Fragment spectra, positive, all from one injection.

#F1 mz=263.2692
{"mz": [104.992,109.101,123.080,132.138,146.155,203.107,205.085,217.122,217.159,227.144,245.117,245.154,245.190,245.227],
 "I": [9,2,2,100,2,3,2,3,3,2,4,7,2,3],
 "annotation": ["","","","C7H18NO+","","","","","","","","","",""]}
Assignment: Tentative composition C14H35N2O2+. Observed at 682 s.

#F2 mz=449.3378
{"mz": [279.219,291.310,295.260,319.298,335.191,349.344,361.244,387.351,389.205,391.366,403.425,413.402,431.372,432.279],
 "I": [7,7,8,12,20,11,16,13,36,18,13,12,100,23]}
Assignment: Tentative composition C26H45N2O4+. This scan alone may not settle the call. Observed at 688 s.

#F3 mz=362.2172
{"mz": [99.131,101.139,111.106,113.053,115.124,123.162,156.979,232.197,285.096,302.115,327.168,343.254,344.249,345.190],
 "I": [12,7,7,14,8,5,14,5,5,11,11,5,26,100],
 "annotation": ["","","","","","","","","","","","","","C17H29O7+"]}
Assignment: Ion C17H32NO7+, likely [M+NH4]+ of C17H28O7; structure open. This scan alone may not settle the call. Observed at 697 s.

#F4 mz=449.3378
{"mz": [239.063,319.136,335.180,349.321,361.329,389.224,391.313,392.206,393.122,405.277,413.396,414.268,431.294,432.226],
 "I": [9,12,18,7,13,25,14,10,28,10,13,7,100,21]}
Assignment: Tentative composition C26H45N2O4+. This scan alone may not settle the call. Observed at 709 s.

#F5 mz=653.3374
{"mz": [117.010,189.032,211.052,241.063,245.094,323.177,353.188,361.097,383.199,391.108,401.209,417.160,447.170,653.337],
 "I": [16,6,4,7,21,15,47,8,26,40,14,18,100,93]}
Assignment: Formula candidates: C34H55O8P2+, score 0.11. Observed at 709 s.

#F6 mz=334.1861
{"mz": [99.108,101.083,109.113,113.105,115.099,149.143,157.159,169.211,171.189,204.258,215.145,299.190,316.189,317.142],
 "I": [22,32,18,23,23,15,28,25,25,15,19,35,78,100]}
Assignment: Composition C15H28NO7+; not identified further. This scan alone may not settle the call. Observed at 720 s.

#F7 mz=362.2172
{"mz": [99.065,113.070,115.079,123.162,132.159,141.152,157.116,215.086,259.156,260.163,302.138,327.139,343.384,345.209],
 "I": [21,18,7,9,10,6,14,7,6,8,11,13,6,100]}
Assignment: Composition C17H32NO7+; not identified further. This scan alone may not settle the call. Observed at 722 s.

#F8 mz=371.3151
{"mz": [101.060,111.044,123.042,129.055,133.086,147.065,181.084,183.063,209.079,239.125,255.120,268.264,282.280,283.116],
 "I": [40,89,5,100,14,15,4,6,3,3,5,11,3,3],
 "annotation": ["C5H9O2+","C6H7O2+","","C6H9O3+","","C6H11O4+","","","","","","","",""]}
Assignment: Tentatively Di(2-ethylhexyl) adipate, CCCCC(CC)COC(=O)CCCCC(=O)OCC(CC)CCCC (C22H42O4, [M+H]+). Likely class: Fatty Acyls. Observed at 724 s.
Possible structures for C22H42O4 [M+H]+ (probability): Di(2-ethylhexyl) adipate, CCCCC(CC)COC(=O)CCCCC(=O)OCC(CC)CCCC 0.67; Dioctyl adipate, CCCCCCCCOC(=O)CCCCC(=O)OCCCCCCCC 0.11; none of these 0.22

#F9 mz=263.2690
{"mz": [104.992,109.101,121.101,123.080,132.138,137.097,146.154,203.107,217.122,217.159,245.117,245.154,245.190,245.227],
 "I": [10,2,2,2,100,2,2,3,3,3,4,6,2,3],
 "annotation": ["","","","","C7H18NO+","","","","","","","","",""]}
Assignment: Tentative composition C14H35N2O2+. Observed at 728 s.

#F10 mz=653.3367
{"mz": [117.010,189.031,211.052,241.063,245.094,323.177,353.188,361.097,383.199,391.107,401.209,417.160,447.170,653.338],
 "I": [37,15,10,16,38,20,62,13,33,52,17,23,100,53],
 "annotation": ["","C7H10O4P+","C10H12O3P+","C11H14O4P+","C11H18O4P+","C18H28O3P+","C19H30O4P+","C15H23O6P2+","C20H32O5P+","C16H25O7P2+","","C19H31O6P2+","C20H33O7P2+","C34H55O8P2+ (precursor)"]}
Assignment: Tentative composition C34H55O8P2+. Observed at 732 s.

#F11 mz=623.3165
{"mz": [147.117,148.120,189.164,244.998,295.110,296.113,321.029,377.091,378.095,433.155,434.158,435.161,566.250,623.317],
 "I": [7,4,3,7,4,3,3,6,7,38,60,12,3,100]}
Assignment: Tentative composition C33H51O7P2+. The selected precursor is its M+2 isotope peak. Observed at 733 s.

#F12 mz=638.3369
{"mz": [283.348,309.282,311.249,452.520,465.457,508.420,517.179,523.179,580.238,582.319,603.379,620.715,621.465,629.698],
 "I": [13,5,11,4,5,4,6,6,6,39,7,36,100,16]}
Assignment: Composition C33H54NO7P2+; not identified further. This ion alone may not settle the call. Some main peaks are unassigned, so the spectrum may be mixed. Observed at 743 s.

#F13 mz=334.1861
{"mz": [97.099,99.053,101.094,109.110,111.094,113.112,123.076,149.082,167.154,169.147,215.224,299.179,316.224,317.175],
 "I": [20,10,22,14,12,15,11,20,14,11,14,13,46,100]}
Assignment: Composition C15H28NO7+; not identified further. This scan alone may not settle the call. Observed at 745 s.

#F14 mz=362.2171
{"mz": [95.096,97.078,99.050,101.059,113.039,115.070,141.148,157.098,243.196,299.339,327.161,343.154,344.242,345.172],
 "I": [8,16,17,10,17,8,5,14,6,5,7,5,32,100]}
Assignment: Composition C17H32NO7+; not identified further. This scan alone may not settle the call. Observed at 747 s.

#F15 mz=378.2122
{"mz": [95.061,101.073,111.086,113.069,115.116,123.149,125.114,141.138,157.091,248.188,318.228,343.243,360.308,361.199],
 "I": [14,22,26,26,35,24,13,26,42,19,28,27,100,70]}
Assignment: Tentative composition C17H32NO8+. This scan alone may not settle the call. Observed at 757 s.

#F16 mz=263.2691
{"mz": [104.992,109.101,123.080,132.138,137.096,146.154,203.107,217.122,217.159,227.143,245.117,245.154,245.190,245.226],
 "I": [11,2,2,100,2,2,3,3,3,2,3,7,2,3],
 "annotation": ["","","","C7H18NO+","","","","","","","","","",""]}
Assignment: Tentative composition C14H35N2O2+. Observed at 769 s.

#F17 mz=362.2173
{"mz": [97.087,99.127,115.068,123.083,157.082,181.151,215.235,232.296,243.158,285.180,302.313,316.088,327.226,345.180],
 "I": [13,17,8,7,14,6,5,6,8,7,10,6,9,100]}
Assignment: Composition C17H32NO7+; not identified further. This scan alone may not settle the call. Observed at 799 s.

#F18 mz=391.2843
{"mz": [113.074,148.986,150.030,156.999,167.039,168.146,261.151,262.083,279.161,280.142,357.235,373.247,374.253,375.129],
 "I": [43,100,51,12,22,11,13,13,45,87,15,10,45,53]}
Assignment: Tentative composition C24H39O4+. This scan alone may not settle the call. Some main peaks are unassigned, so the spectrum may be mixed. Observed at 800 s.

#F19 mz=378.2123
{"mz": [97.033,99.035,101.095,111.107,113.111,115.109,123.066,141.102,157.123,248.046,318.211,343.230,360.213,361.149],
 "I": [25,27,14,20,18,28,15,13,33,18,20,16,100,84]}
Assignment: Tentative composition C17H32NO8+. This scan alone may not settle the call. Observed at 803 s.

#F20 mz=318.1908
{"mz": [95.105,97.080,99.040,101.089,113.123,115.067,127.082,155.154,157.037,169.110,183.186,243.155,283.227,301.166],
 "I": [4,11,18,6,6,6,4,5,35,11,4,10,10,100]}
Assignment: Tentative composition C15H28NO6+. Observed at 805 s.

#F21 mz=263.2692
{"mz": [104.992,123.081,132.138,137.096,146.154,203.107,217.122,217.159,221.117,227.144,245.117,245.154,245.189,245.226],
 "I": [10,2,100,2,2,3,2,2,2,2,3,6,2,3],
 "annotation": ["","","C7H18NO+","","","","","","","","","","",""]}
Assignment: Tentative composition C14H35N2O2+. Observed at 805 s.

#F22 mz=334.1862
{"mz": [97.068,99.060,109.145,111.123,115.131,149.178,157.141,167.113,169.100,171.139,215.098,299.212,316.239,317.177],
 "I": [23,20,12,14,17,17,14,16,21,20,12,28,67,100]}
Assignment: Composition C15H28NO7+; not identified further. This scan alone may not settle the call. Observed at 817 s.

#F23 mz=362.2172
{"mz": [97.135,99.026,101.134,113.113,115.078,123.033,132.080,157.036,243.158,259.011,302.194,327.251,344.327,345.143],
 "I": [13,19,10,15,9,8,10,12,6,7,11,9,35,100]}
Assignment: Composition C17H32NO7+; not identified further. This scan alone may not settle the call. Observed at 850 s.

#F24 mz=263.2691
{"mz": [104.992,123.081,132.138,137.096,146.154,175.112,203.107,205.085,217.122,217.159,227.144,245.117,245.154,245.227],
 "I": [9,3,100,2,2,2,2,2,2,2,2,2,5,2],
 "annotation": ["","","C7H18NO+","","","","","","","","","","",""]}
Assignment: Tentative composition C14H35N2O2+. Observed at 863 s.

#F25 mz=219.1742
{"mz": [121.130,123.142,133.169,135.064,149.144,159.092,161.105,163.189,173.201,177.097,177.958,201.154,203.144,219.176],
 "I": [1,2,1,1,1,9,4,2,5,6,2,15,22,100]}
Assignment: Tentative composition C15H23O+. Observed at 868 s.

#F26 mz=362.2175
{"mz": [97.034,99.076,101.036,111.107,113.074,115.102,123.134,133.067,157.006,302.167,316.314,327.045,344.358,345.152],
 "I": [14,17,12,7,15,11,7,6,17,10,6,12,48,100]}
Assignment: Composition C17H32NO7+; not identified further. This scan alone may not settle the call. Observed at 878 s.

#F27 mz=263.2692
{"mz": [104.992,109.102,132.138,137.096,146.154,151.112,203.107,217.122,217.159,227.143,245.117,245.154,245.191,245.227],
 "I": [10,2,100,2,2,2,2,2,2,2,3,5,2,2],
 "annotation": ["","","C7H18NO+","","","","","","","","","","",""]}
Assignment: Tentative composition C14H35N2O2+. Observed at 883 s.

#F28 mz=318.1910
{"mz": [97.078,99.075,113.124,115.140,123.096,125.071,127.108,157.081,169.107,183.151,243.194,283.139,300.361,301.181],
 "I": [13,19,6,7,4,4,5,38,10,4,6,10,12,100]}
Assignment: Composition C15H28NO6+; not identified further. This scan alone may not settle the call. Some main peaks are unassigned, so the spectrum may be mixed. Observed at 888 s.

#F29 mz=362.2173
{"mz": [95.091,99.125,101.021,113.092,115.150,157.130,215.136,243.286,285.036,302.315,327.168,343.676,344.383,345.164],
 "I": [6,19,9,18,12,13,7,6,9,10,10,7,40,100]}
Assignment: Composition C17H32NO7+; not identified further. This scan alone may not settle the call. Observed at 903 s.

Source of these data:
Organism or sample type: Homo sapiens
Mass spectrometer: LTQ Velos ETD
Study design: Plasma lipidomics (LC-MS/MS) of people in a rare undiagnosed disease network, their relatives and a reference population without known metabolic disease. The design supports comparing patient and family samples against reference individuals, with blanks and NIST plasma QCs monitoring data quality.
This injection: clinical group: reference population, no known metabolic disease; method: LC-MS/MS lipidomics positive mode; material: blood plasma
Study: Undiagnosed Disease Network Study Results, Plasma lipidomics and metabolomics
